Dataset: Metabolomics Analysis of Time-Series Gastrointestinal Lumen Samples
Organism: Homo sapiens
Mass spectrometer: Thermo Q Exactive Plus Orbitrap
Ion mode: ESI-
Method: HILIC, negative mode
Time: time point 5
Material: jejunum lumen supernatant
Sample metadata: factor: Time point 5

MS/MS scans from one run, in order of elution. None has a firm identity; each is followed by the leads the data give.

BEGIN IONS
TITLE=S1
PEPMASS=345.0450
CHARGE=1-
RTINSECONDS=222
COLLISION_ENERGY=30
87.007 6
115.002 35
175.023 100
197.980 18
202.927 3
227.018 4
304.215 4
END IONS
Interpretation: Candidate ion formulas, none certain: C13H13O11- 0.62; C14H9N4O7- 0.14. If right, neutral C13H14O11, [M-H]-. If C13H13O11-: fragment formulas: 175.023 C6H7O6-, 115.002 C4H3O4-, 87.007 C3H3O3-.

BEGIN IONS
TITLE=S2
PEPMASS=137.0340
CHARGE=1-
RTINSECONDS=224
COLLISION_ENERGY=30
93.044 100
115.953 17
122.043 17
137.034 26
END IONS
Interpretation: Ion formula probably C6H5N2O2-. (p = 0.52) The spectrum may be mixed.
Fragment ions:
  93.044: C5H5N2- loss of CO2
  137.034: C6H5N2O2- precursor
Candidates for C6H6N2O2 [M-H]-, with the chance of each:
  0.27 Urocanic acid, O=C(O)C=Cc1cnc[nH]1
  0.73 something else

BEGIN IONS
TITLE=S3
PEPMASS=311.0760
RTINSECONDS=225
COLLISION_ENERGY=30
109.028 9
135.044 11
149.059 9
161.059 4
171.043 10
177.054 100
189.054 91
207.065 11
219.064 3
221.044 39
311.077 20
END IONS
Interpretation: Ion C14H15O8-, likely [M-H]- of C14H16O8; structure open. (p = 0.76).
Fragment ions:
  109.028: C6H5O2-
  135.044: C8H7O2-
  149.059: C9H9O2-
  161.059: C10H9O2-
  171.043: C11H7O2-
  177.054: C10H9O3-
  189.054: C11H9O3-
  207.065: C11H11O4-
  221.044: C11H9O5- loss of C3H6O3
  311.077: C14H15O8- precursor

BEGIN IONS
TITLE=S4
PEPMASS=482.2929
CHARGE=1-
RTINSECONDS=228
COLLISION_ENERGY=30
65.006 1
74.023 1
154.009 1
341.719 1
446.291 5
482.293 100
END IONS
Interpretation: Candidate ion formulas, none certain: C26H44NO5S- 0.54. If right, neutral C26H45NO5S, [M-H]-. If C26H44NO5S-: peaks explained: 74.023 C2H4NO2-, 65.006 CH5OS-.

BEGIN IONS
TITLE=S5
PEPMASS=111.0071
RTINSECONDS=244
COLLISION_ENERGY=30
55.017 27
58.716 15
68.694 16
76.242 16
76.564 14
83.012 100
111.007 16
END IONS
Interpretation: Ion C5H3O3-, likely [M-H]- of C5H4O3; structure open. This scan alone may not settle the call. (p = 0.92).
Fragment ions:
  55.017: C3H3O- loss of C2O2
  83.012: C4H3O2- loss of CO
  111.007: C5H3O3- precursor
Candidates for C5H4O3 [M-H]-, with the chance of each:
  0.12 3-hydroxy-2H-pyran-2-one, O=c1occcc1O
  0.05 2-hydroxyfuran-3-carbaldehyde, O=Cc1ccoc1O
  0.05 5-hydroxyfuran-2-carbaldehyde, O=Cc1ccc(O)o1
  0.04 3-hydroxyfuran-2-carbaldehyde, O=Cc1occc1O
  0.03 5-hydroxycyclopent-3-ene-1,2-dione, O=C1C=CC(O)C1=O (in silico)
  0.71 something else

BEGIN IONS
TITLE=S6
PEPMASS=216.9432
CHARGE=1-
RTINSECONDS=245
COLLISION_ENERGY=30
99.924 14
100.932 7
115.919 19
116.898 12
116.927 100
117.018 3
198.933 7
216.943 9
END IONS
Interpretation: Reads as inorganic or metal-containing ion. (p = 0.80)

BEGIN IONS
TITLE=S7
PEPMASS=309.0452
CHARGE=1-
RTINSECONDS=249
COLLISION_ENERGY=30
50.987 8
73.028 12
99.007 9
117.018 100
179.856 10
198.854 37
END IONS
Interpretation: Ion C10H13O11-, likely [M-H]- of C10H14O11; structure open. (p = 0.76).
Fragment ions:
  73.028: C3H5O2-
  99.007: C4H3O3-
  117.018: C4H5O4-

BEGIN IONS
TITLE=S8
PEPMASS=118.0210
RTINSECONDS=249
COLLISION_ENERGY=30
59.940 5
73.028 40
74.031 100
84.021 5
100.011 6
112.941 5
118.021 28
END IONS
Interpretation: Losses from the precursor: CO2 to 74.031.

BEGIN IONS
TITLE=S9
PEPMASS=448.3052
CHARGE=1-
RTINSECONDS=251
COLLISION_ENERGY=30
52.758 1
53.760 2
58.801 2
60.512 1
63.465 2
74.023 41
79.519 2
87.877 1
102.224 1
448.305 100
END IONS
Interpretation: Ion formula C26H42NO5-; adduct and structure open. Likely class: Steroids and steroid derivatives. This scan alone may not settle the call. (p = 0.98).
Fragment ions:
  74.023: C2H4NO2-
  448.305: C26H42NO5- precursor

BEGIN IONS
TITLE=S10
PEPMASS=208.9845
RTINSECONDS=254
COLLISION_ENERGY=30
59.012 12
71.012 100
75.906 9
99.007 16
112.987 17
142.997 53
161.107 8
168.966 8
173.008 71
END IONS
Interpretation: Likely Dehydroascorbic acid, O=C1OC(C(O)CO)C(=O)C1=O (C6H6O6, [M+Cl]-). This ion alone may not settle the call. (p = 0.86).
Fragment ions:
  59.012: C2H3O2- acetate or sugar cross-ring ion
  71.012: C3H3O2-
  99.007: C4H3O3-
  112.987: C4HO4- loss of C2H5ClO2
  142.997: C5H3O5- loss of CH3ClO
  173.008: C6H5O6- loss of HCl

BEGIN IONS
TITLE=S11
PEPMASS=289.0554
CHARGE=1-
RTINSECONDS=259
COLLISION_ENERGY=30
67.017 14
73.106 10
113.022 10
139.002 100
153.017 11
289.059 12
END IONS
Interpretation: Candidate ion formulas, none certain: C11H13O9- 0.76; C12H9N4O5- 0.17. If right, neutral C11H14O9, [M-H]-. If C11H13O9-: fragments: 153.017 C7H5O4-, 113.022 C5H5O3-, 67.017 C4H3O-. Losses from the precursor: C6H8O6 to 113.022.

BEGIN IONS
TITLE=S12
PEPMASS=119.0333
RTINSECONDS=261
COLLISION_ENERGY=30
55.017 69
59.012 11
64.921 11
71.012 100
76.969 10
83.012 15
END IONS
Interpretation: Candidate ion formulas, none certain: C4H7O4- 0.70. If C4H7O4-: fragment formulas: 83.012 C4H3O2-, 71.012 C3H3O2-, 59.012 C2H3O2-, 55.017 C3H3O-. Losses from the precursor: 2 H2O to 83.012, C2H4O2 to 59.012, CH2O2 + H2O to 55.017.

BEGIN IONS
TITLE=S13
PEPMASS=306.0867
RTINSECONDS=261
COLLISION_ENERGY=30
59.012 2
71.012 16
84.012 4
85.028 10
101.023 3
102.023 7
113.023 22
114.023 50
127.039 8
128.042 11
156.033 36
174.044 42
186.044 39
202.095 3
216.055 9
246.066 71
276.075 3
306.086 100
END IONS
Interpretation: Losses from the precursor: C2H4O2 to 246.066, C5H8O4 to 174.044. Fragments with one fitting formula: 71.012 C3H3O2-.

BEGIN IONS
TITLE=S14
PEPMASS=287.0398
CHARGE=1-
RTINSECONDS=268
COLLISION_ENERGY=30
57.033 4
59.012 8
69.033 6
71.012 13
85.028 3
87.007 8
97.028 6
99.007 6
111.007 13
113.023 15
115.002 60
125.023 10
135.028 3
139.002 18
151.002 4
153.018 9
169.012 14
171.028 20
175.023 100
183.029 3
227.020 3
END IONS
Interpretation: Ion C11H11O9-, likely [M-H]- of C11H12O9; structure open. (p = 0.76).
Fragment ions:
  59.012: C2H3O2-
  69.033: C4H5O-
  71.012: C3H3O2-
  87.007: C3H3O3-
  97.028: C5H5O2-
  99.007: C4H3O3-
  111.007: C5H3O3-
  113.023: C5H5O3-
  115.002: C4H3O4-
  125.023: C6H5O3-
  153.018: C7H5O4-
  169.012: C7H5O5-
  171.028: C7H7O5-
  175.023: C6H7O6-

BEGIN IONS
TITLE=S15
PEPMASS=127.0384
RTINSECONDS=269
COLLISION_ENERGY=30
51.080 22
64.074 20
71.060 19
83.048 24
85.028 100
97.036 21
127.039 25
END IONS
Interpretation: Candidate ion formulas, none certain: C6H7O3- 0.62. If right, neutral C6H8O3, [M-H]-. If C6H7O3-: assigned ions: 85.028 C4H5O2-, 83.048 C5H7O-. Losses from the precursor: C2H2O to 85.028, CO2 to 83.048.

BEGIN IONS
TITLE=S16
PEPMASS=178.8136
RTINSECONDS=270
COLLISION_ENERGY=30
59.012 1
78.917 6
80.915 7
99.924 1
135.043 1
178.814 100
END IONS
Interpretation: Reads as inorganic or metal-containing ion. (p = 0.80)

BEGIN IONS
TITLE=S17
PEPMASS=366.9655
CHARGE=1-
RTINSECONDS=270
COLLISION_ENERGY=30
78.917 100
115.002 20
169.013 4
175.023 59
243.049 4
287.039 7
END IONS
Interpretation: Candidate ion formulas, none certain: C11H12BrO9- 0.14. Fragments with one fitting formula: 115.002 C4H3O4-.

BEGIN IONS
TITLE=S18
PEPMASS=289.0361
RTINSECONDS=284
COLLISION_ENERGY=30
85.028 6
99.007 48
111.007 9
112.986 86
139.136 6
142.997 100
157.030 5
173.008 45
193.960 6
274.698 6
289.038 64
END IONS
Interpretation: Candidate ion formulas, none certain: C11H13O7S- 0.70; C14H9O7- 0.16. If right, neutral C11H14O7S, [M-H]-. If C11H13O7S-: main product ions: 173.008 C6H5O6-, 157.030 C7H9O2S-, 142.997 C5H3O5-, 112.986 C4HO4-, 111.007 C5H3O3-, 99.007 C4H3O3-, 85.028 C4H5O2-.

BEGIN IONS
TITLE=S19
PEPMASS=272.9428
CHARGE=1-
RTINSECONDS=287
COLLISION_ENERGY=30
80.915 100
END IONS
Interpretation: Reads as inorganic or metal-containing ion. (p = 0.65)
